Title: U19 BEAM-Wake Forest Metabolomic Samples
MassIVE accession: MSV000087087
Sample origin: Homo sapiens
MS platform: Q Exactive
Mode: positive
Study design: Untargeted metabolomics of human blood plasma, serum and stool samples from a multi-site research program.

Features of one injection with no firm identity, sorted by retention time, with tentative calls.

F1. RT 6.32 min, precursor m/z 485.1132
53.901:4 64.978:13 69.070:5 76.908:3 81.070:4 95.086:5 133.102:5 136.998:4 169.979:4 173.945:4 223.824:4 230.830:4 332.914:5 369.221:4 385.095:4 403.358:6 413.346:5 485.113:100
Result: Ion formula probably C23H21F3N2NaO3S+. This ion alone may not settle the call.

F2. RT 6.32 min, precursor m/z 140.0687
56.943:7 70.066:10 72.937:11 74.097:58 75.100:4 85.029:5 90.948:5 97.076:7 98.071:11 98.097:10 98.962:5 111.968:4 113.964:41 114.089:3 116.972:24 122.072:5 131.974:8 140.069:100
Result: Low-mass fragments fit 98.071 C4H8N3+, 70.066 C4H8N+.

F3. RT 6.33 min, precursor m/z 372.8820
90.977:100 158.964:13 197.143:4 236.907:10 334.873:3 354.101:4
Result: Likely inorganic or metal-containing ion. Confidence 0.80.
